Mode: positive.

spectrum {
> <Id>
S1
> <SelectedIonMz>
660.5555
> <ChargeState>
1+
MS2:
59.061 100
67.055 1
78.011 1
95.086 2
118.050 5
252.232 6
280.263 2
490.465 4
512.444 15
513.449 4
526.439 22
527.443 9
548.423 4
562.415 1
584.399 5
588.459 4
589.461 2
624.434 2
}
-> Tentative composition C41H74NO5+. RT = 495 s

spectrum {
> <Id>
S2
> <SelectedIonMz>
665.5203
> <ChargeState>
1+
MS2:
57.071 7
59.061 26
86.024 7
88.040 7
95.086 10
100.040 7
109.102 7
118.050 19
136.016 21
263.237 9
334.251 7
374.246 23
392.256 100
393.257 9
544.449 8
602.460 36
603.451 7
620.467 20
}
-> Losses from the precursor: C2H7N to 620.467. Fragments with one fitting formula: 118.050 C4H8NO3+, 109.102 C8H13+, 100.040 C4H6NO2+, 95.086 C7H11+, 88.040 C3H6NO2+, 86.024 C3H4NO2+, 59.061 C2H7N2+, 57.071 C4H9+. RT = 461 s

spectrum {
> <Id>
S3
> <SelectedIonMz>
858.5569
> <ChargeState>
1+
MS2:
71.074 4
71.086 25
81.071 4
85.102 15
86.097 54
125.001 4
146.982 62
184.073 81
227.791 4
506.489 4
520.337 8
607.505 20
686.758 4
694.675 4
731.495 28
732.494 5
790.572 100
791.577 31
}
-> Fragments with one fitting formula: 86.097 C5H12N+, 85.102 C6H13+, 71.086 C5H11+. RT = 490 s

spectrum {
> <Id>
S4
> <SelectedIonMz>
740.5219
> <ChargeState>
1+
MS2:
57.071 10 [C4H9+]
67.055 5 [C5H7+]
69.071 16 [C5H9+]
71.086 10 [C5H11+]
74.097 40 [C4H12N+]
75.100 12
81.071 11 [C6H9+]
83.086 5 [C6H11+]
85.102 5 [C6H13+]
95.086 14 [C7H11+]
97.102 5 [C7H13+]
109.102 8 [C8H13+]
120.966 86
164.008 81 [C2H8NNaO4P+]
577.519 25
599.496 22
697.478 19 [C37H71NaO8P+ (C2H5N lost)]
740.519 100 [C39H76NNaO8P+ (precursor)]
}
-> Tentative composition C39H76NNaO8P+. Likely class: Glycerophospholipids. A better scan would help confirm this. Confidence 0.70. RT = 551 s

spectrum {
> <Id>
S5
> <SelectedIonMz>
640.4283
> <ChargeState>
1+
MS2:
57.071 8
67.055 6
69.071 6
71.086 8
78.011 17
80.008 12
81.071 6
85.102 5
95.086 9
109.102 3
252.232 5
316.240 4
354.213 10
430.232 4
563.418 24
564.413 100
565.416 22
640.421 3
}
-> Fragments with one fitting formula: 95.086 C7H11+, 85.102 C6H13+, 81.071 C6H9+, 71.086 C5H11+, 69.071 C5H9+, 67.055 C5H7+, 57.071 C4H9+. RT = 494 s

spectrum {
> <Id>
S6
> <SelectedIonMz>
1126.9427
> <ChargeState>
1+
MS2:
81.071 11 [C6H9+]
85.102 7 [C6H13+]
95.086 13 [C7H11+]
137.133 2
155.143 19 [C10H19O+]
184.073 3
383.315 100 [C23H43O4+]
384.319 14
572.490 10
573.486 2
590.416 1
846.812 1
972.318 1
1087.786 1
}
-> Tentative composition C66H128NO12+. RT = 529 s

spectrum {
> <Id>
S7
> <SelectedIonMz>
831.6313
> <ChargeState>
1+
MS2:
69.071 3
71.074 9
71.086 3
79.055 2
81.071 3
86.097 82 [C5H12N+]
93.071 2
95.086 7 [C7H11+]
146.982 85 [C2H5NaO4P+]
184.073 13
341.305 2
648.569 97
649.493 2
649.589 23
745.909 2
772.560 38
773.561 13
831.634 100 [C47H89N2NaO6P+ (precursor)]
}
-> Composition C47H89N2NaO6P+; not identified further. Confidence 0.99. RT = 540 s

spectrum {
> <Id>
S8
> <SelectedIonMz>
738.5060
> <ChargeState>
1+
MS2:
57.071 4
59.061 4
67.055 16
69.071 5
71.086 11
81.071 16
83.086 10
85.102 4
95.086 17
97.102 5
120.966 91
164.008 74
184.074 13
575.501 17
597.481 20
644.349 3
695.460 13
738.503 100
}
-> Fragments with one fitting formula: 97.102 C7H13+, 95.086 C7H11+, 83.086 C6H11+, 81.071 C6H9+, 71.086 C5H11+, 69.071 C5H9+, 67.055 C5H7+. RT = 472 s

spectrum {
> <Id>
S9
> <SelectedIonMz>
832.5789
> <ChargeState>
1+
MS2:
67.055 7 [C5H7+]
69.071 5 [C5H9+]
71.074 6
79.055 5 [C6H7+]
81.071 6 [C6H9+]
86.097 43 [C5H12N+]
93.070 6 [C7H9+]
95.086 6 [C7H11+]
121.102 5 [C9H13+]
125.000 9
146.982 59 [C2H5NaO4P+]
184.073 100
185.077 9
520.341 9
627.534 5
649.516 13
773.506 10
832.582 50 [C46H84NNaO8P+ (precursor)]
}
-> Tentative composition C46H84NNaO8P+. Confidence 0.57. RT = 482 s

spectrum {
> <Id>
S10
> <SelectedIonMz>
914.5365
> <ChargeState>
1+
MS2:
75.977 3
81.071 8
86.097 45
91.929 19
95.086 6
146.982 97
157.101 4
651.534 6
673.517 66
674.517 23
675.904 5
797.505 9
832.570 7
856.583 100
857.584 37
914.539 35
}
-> Fragments with one fitting formula: 95.086 C7H11+, 86.097 C5H12N+, 81.071 C6H9+. Often a marker: 86.097 (leucine or isoleucine immonium); isomers are possible. RT = 504 s

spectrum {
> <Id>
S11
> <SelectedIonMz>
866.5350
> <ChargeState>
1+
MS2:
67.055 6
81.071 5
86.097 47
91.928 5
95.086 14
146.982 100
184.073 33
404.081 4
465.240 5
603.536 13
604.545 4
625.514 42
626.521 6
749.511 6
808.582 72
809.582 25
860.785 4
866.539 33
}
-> Fragments with one fitting formula: 95.086 C7H11+, 86.097 C5H12N+, 81.071 C6H9+, 67.055 C5H7+. RT = 551 s

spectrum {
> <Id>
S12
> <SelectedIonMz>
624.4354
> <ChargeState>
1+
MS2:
57.071 2
59.061 23
67.055 2
95.086 5 [C7H11+]
262.253 3
280.264 8
319.241 3
395.257 3 [C20H40ClO5+]
490.462 15
491.460 2
512.444 53 [C32H59NNaO2+]
513.446 12
547.450 9 [C32H64ClO4+ (C2NNaO lost)]
548.421 67 [C32H60ClNNaO2+ (C2H4O3 lost)]
549.423 18
588.461 11 [C34H63NNaO5+ (HCl lost)]
605.451 3
624.435 100 [C34H64ClNNaO5+ (precursor)]
}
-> Tentative composition C34H64ClNNaO5+. Confidence 0.50. RT = 488 s

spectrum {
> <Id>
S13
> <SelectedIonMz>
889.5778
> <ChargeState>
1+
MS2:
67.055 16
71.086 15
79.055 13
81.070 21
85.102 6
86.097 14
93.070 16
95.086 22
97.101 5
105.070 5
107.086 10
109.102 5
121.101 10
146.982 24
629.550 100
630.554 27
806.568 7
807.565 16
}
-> Fragments with one fitting formula: 121.101 C9H13+, 107.086 C8H11+, 105.070 C8H9+, 97.101 C7H13+, 95.086 C7H11+, 93.070 C7H9+, 86.097 C5H12N+, 85.102 C6H13+, 81.070 C6H9+, 79.055 C6H7+, 71.086 C5H11+, 67.055 C5H7+. RT = 471 s

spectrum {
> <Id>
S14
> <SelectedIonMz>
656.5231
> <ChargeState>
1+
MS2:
67.055 49 [C5H7+]
69.071 26 [C5H9+]
79.055 21 [C6H7+]
81.070 52 [C6H9+]
91.055 20 [C7H7+]
93.071 26 [C7H9+]
95.086 39 [C7H11+]
105.070 20 [C8H9+]
107.086 15 [C8H11+]
109.102 20 [C8H13+]
117.070 14 [C9H9+]
119.086 21 [C9H11+]
131.086 16 [C10H11+]
201.164 14 [C15H21+]
267.211 20 [C20H27+]
335.258 30 [C21H35O3+]
337.273 100
359.258 16 [C23H35O3+]
}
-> Composition C41H70NO5+; not identified further. Confidence 0.96. RT = 471 s

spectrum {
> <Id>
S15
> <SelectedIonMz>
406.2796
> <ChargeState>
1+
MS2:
56.947 5
59.061 39
60.919 6
69.045 6
120.136 6
129.019 100 [C5H5O4+]
167.102 7
176.828 6
185.081 64 [C9H13O4+]
186.820 7
258.990 7
259.154 60 [C13H23O5+]
318.245 8
361.225 8 [C18H33O7+ (C2H7N lost)]
}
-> [M+NH4]+ of C20H36O7; a weak lead is CCCCCCOC(=O)C(O)(CC(=O)OCCCC)CC(=O)OCCCC or something close to it. Confidence 0.50. RT = 539 s.
Possible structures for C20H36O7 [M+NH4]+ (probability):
CCCCCCOC(=O)C(O)(CC(=O)OCCCC)CC(=O)OCCCC, p=5%
tributyl 2-ethoxypropane-1,2,3-tricarboxylate, CCCCOC(=O)CC(CC(=O)OCCCC)(OCC)C(=O)OCCCC, p=5%
other, p=90%

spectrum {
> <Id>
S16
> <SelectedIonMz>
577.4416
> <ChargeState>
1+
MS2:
57.071 5 [C4H9+]
67.055 2 [C5H7+]
71.086 11 [C5H11+]
81.071 8 [C6H9+]
85.102 8 [C6H13+]
95.086 10 [C7H11+]
137.132 2 [C10H17+]
155.143 11 [C10H19O+]
156.146 1
383.315 14
384.318 4
385.321 1
386.325 2
387.328 1
405.297 9 [C23H42NaO4+]
406.301 1
560.403 2
577.444 100 [C33H62NaO6+ (precursor)]
}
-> Tentative composition C33H62NaO6+. RT = 526 s

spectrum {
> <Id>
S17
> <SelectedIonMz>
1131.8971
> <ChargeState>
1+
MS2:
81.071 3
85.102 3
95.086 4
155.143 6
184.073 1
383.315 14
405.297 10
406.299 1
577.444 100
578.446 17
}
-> Tentative composition C66H124NaO12+. Some main peaks are unassigned, so the spectrum may be mixed. RT = 528 s

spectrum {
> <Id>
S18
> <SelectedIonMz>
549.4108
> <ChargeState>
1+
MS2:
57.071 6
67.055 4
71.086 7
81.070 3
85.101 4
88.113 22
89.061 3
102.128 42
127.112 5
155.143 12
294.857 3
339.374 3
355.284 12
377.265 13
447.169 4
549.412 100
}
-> Tentative composition C31H58NaO6+. RT = 461 s

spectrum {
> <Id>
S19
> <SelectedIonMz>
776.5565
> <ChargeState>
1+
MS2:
55.055 14 [C4H7+]
57.071 11 [C4H9+]
60.082 3
67.055 8 [C5H7+]
69.071 40 [C5H9+]
71.086 4 [C5H11+]
81.071 5 [C6H9+]
83.086 33 [C6H11+]
86.097 22 [C5H12N+]
95.086 3
97.102 30 [C7H13+]
111.117 4 [C8H15+]
125.000 13 [C2H6O4P+]
184.073 98 [C5H15NO4P+]
185.077 35
186.078 25
635.539 100
636.542 30
}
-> Tentative composition C45H79NO7P+. A better scan would help confirm this. Confidence 0.78. RT = 500 s

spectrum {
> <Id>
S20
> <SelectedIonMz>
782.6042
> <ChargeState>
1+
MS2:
60.082 4
71.074 2
86.097 22 [C5H12N+]
95.086 1
104.108 2
125.000 11 [C2H6O4P+]
146.982 9
184.073 100 [C5H15NO4P+]
185.077 3
599.496 1
723.498 2
}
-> Tentative composition C45H85NO7P+. Confidence 0.85. RT = 540 s

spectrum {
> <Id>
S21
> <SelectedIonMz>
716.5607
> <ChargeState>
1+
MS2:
57.071 98 [C4H9+]
67.055 10 [C5H7+]
71.086 11 [C5H11+]
73.029 5 [C3H5O2+]
81.071 8 [C6H9+]
85.102 6 [C6H13+]
95.086 10 [C7H11+]
109.101 21 [C8H13+]
127.112 75 [C8H15O+]
133.077 5
155.143 17 [C10H19O+]
327.253 60 [C19H35O4+]
328.257 6
355.284 60 [C21H39O4+]
527.395 27
528.400 8
555.427 100
556.425 27
}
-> Tentative composition C40H79NO7P+. A better scan would help confirm this. Confidence 0.52. RT = 521 s

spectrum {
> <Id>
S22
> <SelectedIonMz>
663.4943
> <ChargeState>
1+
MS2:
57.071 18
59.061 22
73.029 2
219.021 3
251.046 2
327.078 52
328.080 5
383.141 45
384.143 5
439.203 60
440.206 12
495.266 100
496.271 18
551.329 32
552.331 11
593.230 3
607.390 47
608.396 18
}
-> Composition C41H68NaO5+; not identified further. Another ion of the same compound would help confirm this. Some main peaks are unassigned, so the spectrum may be mixed. RT = 540 s

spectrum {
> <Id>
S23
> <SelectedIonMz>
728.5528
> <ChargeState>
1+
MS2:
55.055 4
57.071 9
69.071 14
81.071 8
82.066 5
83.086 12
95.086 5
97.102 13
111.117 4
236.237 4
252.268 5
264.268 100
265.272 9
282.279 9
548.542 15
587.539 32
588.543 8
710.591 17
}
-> Fragments with one fitting formula: 97.102 C7H13+, 83.086 C6H11+, 81.071 C6H9+, 69.071 C5H9+, 57.071 C4H9+. RT = 549 s

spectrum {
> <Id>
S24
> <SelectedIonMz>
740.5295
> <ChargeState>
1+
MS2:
57.071 16 [C4H9+]
67.055 16 [C5H7+]
69.071 9 [C5H9+]
71.086 17 [C5H11+]
79.055 11 [C6H7+]
81.071 16 [C6H9+]
83.086 9 [C6H11+]
85.102 11 [C6H13+]
91.055 20 [C7H7+]
93.070 13 [C7H9+]
95.086 23 [C7H11+]
105.070 14 [C8H9+]
109.101 8 [C8H13+]
119.086 12 [C9H11+]
133.101 8 [C10H13+]
313.274 33 [C19H37O3+]
599.503 100 [C39H67O4+]
600.506 28
}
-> Tentative composition C41H74NO10+. The call may need more than this one scan. Confidence 0.51. RT = 453 s

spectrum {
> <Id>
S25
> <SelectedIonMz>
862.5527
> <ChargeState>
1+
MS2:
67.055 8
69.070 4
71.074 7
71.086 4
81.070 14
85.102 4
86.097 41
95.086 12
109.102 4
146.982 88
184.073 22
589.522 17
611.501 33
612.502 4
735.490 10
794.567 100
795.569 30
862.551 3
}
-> Fragments with one fitting formula: 95.086 C7H11+, 86.097 C5H12N+, 81.070 C6H9+, 67.055 C5H7+. RT = 496 s

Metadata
Source: Homo sapiens
Preparation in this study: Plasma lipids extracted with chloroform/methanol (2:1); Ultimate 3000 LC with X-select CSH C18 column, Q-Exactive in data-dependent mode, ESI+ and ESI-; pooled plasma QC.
Material: plasma
Extract: chloroform/methanol (2:1)
Study: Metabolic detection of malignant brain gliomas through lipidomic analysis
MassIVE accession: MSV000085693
